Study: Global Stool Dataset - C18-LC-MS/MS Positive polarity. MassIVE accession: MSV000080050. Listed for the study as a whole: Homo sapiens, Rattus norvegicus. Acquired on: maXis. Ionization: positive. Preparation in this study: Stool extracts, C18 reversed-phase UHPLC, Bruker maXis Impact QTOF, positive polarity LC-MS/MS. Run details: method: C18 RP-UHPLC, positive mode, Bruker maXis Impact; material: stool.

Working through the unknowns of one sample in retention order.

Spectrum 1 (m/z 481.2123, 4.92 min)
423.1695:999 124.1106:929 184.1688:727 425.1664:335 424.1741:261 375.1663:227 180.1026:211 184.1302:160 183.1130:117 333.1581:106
No annotation.

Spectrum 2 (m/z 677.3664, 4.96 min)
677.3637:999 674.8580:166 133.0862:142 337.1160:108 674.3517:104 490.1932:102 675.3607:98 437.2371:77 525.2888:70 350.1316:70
Small ions: 133.0862 C6H13O3+.

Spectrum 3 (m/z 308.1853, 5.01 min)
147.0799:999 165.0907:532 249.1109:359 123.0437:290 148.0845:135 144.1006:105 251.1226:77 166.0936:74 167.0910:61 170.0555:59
Ion C17H26NO4+, likely [M+H]+ of C17H25NO4; structure open. A better scan would help confirm this.
Peak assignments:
m/z 249.1109 C14H17O4+
m/z 165.0907 C10H13O2+
m/z 147.0799 C10H11O+
m/z 144.1006 C7H14NO2+
m/z 123.0437 C7H7O2+

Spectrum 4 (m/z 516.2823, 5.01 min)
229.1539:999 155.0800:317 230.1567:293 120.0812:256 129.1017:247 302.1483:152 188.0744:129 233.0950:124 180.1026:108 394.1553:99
Small ions: 120.0812 C8H10N+.

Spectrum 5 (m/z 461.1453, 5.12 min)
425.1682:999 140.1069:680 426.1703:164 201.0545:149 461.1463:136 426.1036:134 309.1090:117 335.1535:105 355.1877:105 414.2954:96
Best ion formula, uncertain: C18H31ClN2NaO6S+. A better scan would help confirm this.
Peak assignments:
m/z 461.1463 C18H31ClN2NaO6S+ precursor
m/z 425.1682 C18H30N2NaO6S+
m/z 355.1877 C14H31N2O6S+
m/z 140.1069 C8H14NO+

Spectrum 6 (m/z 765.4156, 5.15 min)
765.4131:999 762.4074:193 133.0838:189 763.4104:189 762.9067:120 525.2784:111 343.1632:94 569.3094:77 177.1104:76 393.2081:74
No confident match or formula.

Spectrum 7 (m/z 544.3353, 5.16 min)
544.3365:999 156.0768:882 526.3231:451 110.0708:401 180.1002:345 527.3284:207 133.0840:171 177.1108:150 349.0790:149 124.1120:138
Best ion formula, uncertain: C30H46N3O6+. A better scan would help confirm this.
Peak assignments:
m/z 544.3365 C30H46N3O6+ precursor
m/z 156.0768 C6H10N3O2+
m/z 124.1120 C8H14N+
m/z 110.0708 C5H8N3+

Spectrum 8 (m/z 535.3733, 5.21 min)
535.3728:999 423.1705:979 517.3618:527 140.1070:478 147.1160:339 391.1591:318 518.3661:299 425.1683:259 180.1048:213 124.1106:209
Best ion formula, uncertain: C30H51N2O6+.

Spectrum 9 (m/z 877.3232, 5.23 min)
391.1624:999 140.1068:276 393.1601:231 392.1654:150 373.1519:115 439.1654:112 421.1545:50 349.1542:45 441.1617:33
Best ion formula, uncertain: C36H63Cl2N4O12S2+.
Peak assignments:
m/z 140.1068 C8H14NO+
Chance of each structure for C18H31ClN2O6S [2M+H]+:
CSC1OC(C(NC(=O)C2NCC3CCCCOC32)C(C)Cl)C(O)C(O)C1O (0.18)
CCCC1CC(C(=O)NC(C(C)Cl)C2OC(SC)C(O)C(O)C2O)N(C)C1=O (0.14)
CSC1OC(C(NC(=O)C2CC(CC(C)=O)CN2C)C(C)Cl)C(O)C(O)C1O (in silico) (0.03)
not listed (0.65)

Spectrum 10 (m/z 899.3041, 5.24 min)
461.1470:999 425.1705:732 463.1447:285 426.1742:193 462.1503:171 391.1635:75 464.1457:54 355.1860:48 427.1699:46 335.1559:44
Ion C36H62Cl2N4NaO12S2+, likely [2M+Na]+ of C18H31ClN2O6S; structure open. Another ion of the same compound would help confirm this.

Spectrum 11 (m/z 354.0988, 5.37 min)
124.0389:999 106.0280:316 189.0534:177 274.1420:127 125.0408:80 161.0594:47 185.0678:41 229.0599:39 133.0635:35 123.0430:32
Ion C16H20NO6S+, likely [M+H]+ of C16H19NO6S; structure open. A better scan would help confirm this.
Peak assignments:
m/z 274.1420 C16H20NO3+
m/z 189.0534 C11H9O3+
m/z 161.0594 C10H9O2+
m/z 124.0389 C6H6NO2+
m/z 106.0280 C6H4NO+
Chance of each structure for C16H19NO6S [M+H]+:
O=C(C=CC=Cc1ccc(O)c(OS(=O)(=O)O)c1)N1CCCCC1 (in silico) (0.07)
O=C(C=CC=Cc1ccc(OS(=O)(=O)O)c(O)c1)N1CCCCC1 (in silico) (0.06)
not listed (0.87)

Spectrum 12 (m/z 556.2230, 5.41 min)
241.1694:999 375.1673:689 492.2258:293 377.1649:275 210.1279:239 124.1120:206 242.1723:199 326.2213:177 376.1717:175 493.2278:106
Small ions: 124.1120 C8H14N+.

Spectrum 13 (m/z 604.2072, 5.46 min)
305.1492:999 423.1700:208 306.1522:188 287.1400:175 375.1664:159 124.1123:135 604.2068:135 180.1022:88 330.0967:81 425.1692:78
Candidate ion formulas, none certain: C35H30N3O7+ (97% of fragment height). Small ions: 124.1123 C8H14N+.

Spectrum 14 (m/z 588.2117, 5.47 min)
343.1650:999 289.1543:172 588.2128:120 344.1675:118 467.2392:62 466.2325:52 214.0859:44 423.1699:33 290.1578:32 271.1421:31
Unknown.

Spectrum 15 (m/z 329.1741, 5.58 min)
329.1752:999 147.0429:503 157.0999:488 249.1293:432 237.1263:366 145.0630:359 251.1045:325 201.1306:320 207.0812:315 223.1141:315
Best ion formula, uncertain: C20H25O4+. Some main peaks are unassigned, so the spectrum may be mixed.

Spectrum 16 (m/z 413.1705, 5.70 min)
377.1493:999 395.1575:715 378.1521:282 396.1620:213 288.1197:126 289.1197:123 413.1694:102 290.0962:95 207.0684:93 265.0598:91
Ion C22H25N2O6+, likely [M+H]+ of C22H24N2O6; structure open.
Peak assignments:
m/z 413.1694 C22H25N2O6+ precursor
m/z 395.1575 C22H23N2O5+
m/z 377.1493 C22H21N2O4+
m/z 265.0598 C15H9N2O3+

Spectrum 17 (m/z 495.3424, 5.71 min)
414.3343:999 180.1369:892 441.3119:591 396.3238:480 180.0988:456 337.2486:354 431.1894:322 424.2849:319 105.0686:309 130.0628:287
Composition C27H47N2O6+; not identified further. A better scan would help confirm this.

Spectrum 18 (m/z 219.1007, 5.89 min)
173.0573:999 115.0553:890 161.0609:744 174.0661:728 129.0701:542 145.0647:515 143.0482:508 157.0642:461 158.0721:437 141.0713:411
Small ions: 129.0701 C10H9+.

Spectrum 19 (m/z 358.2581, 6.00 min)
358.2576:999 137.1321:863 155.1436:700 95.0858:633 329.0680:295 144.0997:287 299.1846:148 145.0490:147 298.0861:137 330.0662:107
Best ion formula, uncertain: C19H36NO5+.
Peak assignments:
m/z 358.2576 C19H36NO5+ precursor
m/z 299.1846 C16H27O5+
m/z 155.1436 C10H19O+
m/z 145.0490 C6H9O4+
m/z 137.1321 C10H17+
m/z 95.0858 C7H11+

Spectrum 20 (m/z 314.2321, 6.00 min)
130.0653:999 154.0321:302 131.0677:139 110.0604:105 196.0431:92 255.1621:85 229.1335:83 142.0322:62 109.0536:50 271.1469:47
Best ion formula, uncertain: C17H32NO4+. A better scan would help confirm this.
Peak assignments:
m/z 130.0653 C9H8N+
m/z 110.0604 C6H8NO+

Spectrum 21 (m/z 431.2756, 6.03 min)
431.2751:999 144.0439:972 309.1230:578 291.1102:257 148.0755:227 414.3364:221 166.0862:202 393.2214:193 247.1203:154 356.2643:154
Unassigned.

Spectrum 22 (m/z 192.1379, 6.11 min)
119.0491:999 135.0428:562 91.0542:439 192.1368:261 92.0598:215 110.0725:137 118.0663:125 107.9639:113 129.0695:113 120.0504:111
Composition C12H18NO+; not identified further.

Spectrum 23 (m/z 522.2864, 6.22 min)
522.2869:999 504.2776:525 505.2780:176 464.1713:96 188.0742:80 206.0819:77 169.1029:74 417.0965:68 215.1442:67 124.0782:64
Not annotated.

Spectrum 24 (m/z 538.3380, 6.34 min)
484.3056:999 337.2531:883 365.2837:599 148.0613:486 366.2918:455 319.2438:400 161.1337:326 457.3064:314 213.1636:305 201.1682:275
Likely Glu-CA, CC(CCC(=O)NC(CCC(=O)O)C(=O)O)C1CCC2C3C(O)CC4CC(O)CCC4(C)C3CC(O)C12C or a close isomer (C29H47NO8, [M+H]+).

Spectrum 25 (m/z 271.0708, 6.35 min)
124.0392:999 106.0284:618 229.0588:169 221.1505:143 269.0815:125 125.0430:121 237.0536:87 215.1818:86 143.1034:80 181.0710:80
Ion C14H11N2O4+, likely [M+H]+ of C14H10N2O4; structure open.
Peak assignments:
m/z 124.0392 C6H6NO2+
m/z 106.0284 C6H4NO+

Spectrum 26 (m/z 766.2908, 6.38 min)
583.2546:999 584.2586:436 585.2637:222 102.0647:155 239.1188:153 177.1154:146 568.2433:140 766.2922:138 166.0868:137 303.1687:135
Small ions: 166.0868 C9H12NO2+.

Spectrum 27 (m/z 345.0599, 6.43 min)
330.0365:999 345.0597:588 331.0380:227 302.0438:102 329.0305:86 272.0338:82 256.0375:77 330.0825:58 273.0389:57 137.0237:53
Unassigned.

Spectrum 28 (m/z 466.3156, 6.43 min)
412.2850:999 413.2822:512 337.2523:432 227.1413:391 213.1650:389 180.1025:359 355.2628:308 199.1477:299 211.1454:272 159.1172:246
Composition C26H44NO6+; not identified further. A better scan would help confirm this.

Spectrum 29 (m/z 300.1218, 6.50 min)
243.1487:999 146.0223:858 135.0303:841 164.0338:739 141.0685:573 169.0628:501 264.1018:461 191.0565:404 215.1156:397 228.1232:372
Unassigned.

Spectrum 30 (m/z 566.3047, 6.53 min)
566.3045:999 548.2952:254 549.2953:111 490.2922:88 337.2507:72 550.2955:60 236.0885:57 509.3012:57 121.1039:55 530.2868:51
Ion C31H45NNaO7+, likely [M+Na]+ of C31H45NO7; structure open. Another ion of the same compound would help confirm this.
Peak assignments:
m/z 566.3045 C31H45NNaO7+ precursor
m/z 548.2952 C31H43NNaO6+
m/z 236.0885 C10H15NNaO4+

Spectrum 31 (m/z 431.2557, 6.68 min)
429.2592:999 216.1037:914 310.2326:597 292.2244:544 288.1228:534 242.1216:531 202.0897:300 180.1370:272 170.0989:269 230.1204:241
No confident match or formula.

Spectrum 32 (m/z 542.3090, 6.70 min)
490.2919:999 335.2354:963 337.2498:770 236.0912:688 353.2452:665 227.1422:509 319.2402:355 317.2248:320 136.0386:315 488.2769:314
Candidate ion formulas, none certain: C24H49NO10P+ (96% of fragment height); C31H44NO7+ (92% of fragment height). Losses from the precursor: 3 H2O to 488.2769.

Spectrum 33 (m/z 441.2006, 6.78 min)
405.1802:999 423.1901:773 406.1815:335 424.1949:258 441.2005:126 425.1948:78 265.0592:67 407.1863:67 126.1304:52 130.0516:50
Ion C24H29N2O6+, likely [M+H]+ of C24H28N2O6; structure open.
Peak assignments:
m/z 441.2005 C24H29N2O6+ precursor
m/z 423.1901 C24H27N2O5+
m/z 405.1802 C24H25N2O4+
m/z 265.0592 C15H9N2O3+

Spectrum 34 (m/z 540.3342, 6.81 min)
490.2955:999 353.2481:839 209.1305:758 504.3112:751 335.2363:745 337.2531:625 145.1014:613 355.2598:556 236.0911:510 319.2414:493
Best ion formula, uncertain: C29H50NO6S+. A better scan would help confirm this.
